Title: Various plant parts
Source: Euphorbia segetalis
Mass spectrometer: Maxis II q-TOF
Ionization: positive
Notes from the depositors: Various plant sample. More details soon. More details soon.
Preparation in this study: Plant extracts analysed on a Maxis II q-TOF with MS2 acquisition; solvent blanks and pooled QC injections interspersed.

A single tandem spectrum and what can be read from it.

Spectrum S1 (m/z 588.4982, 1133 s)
+++ (above 40% of base peak):
291.2304 [C19H31O2+]
++ (10-40%):
107.0837 121.0995 133.1000 135.1147 149.1325 [C11H17+] 159.1156 [C12H15+] 173.1307 241.1921 259.2039 [C18H27O+]
Assignment: Tentative composition C37H66NO4+.
Possible structures for C37H62O4 [M+NH4]+ (probability): 0.10 CCC=CCC=CCC=CCC=CCC=CCCCCCC(=O)OC(CCCCCCC)CCCCCCC(=O)O | 0.05 CCC=CCC=CCC=CCC=CCC=CCCCCCC(=O)OC(CCCCC)CCCCCCCCC(=O)O | 0.03 CCC=CCC=CCC=CCC=CCC=CCCCCCC(=O)OC(CCCCCCCCCCCC)CC(=O)O | 0.03 CCC=CCC=CCC=CC(CCCCCCC(=O)O)OC(=O)CCCCCCCC=CCC=CCCCCCC | 0.03 CCC=CCC=CCC=CCC=CC(CCCCCCCC(=O)O)OC(=O)CCCCCCCC=CCCCCC | 0.76 other
